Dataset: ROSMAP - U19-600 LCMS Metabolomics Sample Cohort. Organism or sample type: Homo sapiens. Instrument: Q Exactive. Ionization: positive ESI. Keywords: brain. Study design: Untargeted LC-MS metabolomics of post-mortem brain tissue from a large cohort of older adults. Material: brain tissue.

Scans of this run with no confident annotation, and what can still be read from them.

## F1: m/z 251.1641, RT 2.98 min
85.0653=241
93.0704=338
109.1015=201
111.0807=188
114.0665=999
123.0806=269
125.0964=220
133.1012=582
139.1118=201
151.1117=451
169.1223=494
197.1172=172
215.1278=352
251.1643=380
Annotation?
Composition C15H23O3+; not identified further.
Assigned peaks: 251.1643: C15H23O3+ precursor; 197.1172: C11H17O3+ loss of C4H6; 169.1223: C10H17O2+ loss of C5H6O; 151.1117: C10H15O+; 139.1118: C9H15O+; 133.1012: C10H13+; 125.0964: C8H13O+; 123.0806: C8H11O+; 111.0807: C7H11O+; 109.1015: C8H13+; 93.0704: C7H9+; 85.0653: C5H9O+

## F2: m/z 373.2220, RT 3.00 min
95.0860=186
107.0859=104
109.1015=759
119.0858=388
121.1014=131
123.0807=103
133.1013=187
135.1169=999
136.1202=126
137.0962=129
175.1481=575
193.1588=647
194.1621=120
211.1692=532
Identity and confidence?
Ion C19H33O7+, likely [M+H]+ of C19H32O7; structure open. Likely class: Fatty Acyls.
Assigned peaks: 211.1692: C13H23O2+; 193.1588: C13H21O+; 175.1481: C13H19+; 137.0962: C9H13O+; 135.1169: C10H15+; 133.1013: C10H13+; 123.0807: C8H11O+; 121.1014: C9H13+; 119.0858: C9H11+; 109.1015: C8H13+; 107.0859: C8H11+; 95.0860: C7H11+
Candidates for C19H32O7 [M+H]+, with the chance of each: CC1=CC(=O)CC(C)(C)C1CCC(C)OC1OC(CO)C(O)C(O)C1O: 12%; other: 88%

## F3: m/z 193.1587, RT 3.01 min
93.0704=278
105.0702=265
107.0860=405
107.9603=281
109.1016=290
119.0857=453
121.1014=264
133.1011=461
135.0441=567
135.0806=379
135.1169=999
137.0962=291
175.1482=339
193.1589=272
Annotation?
Ion C13H21O+, likely [M+H]+ of C13H20O; structure open.
Assigned peaks: 193.1589: C13H21O+ precursor; 175.1482: C13H19+ loss of H2O; 137.0962: C9H13O+ loss of C4H8; 135.1169: C10H15+ loss of C3H6O; 135.0806: C9H11O+ loss of C4H10; 133.1011: C10H13+ loss of C3H8O; 121.1014: C9H13+ loss of C4H8O; 119.0857: C9H11+ loss of C4H10O; 109.1016: C8H13+ loss of C5H8O; 107.0860: C8H11+ loss of C5H10O; 105.0702: C8H9+ loss of C5H12O; 93.0704: C7H9+
Candidates for C13H20O [M+H]+, with the chance of each: Ionone, CC(=O)C=CC1C(C)=CCCC1(C)C: 9%; 1-(3-methyl-6-prop-1-en-2-ylcyclohex-2-en-1-yl)propan-2-one, C=C(C)C1CCC(C)=CC1CC(C)=O: 5%; pseudoionone, CC(=O)C=CC=C(C)CCC=C(C)C: 4%; other: 82%

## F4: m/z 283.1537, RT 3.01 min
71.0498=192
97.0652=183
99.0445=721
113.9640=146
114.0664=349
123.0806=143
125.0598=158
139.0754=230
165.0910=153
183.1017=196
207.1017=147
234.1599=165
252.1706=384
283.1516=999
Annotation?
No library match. No confident formula. By mass alone: 125.0598 C7H9O2+, 123.0806 C8H11O+, 114.0664 C4H8N3O+, 99.0445 C5H7O2+, 97.0652 C6H9O+.

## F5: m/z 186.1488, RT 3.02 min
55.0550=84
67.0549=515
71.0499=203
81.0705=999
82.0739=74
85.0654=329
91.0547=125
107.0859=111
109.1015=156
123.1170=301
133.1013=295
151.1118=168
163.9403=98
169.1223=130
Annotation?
Ion C10H20NO2+, likely [M+NH4]+ of C10H16O2; structure open.
Assigned peaks: 169.1223: C10H17O2+ loss of NH3; 151.1118: C10H15O+ loss of H2O + NH3; 133.1013: C10H13+ loss of 2 H2O + NH3; 123.1170: C9H15+ loss of CH5NO2; 109.1015: C8H13+ loss of C2H7NO2; 107.0859: C8H11+ loss of C2H9NO2; 91.0547: C7H7+ loss of C3H13NO2; 85.0654: C5H9O+; 81.0705: C6H9+; 71.0499: C4H7O+; 67.0549: C5H7+; 55.0550: C4H7+

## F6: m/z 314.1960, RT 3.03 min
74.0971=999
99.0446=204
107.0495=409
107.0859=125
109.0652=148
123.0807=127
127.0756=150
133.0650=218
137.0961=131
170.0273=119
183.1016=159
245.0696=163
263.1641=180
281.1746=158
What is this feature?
Tentative composition C16H28NO5+.
Assigned peaks: 183.1016: C10H15O3+; 137.0961: C9H13O+; 133.0650: C9H9O+; 127.0756: C7H11O2+; 123.0807: C8H11O+; 109.0652: C7H9O+; 107.0859: C8H11+; 107.0495: C7H7O+; 99.0446: C5H7O2+

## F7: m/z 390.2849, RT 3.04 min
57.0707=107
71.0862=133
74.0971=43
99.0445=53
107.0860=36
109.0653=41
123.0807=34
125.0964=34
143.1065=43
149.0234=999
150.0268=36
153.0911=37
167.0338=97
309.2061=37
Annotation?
Composition C20H40NO6+; not identified further. This scan alone may not settle the call.
Assigned peaks: 167.0338: C8H7O4+; 149.0234: C8H5O3+; 143.1065: C8H15O2+; 109.0653: C7H9O+; 99.0445: C5H7O2+; 71.0862: C5H11+; 57.0707: C4H9+

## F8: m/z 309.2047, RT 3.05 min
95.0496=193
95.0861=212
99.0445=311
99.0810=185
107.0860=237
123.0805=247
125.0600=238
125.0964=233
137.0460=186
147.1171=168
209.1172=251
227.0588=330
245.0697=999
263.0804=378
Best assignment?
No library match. No confident formula. By mass alone: 147.1171 C11H15+, 137.0460 C5H5N4O+, 125.0964 C8H13O+, 125.0600 C7H9O2+, 123.0805 C8H11O+, 107.0860 C8H11+, 99.0810 C6H11O+, 99.0445 C5H7O2+, 95.0861 C7H11+, 95.0496 C6H7O+.
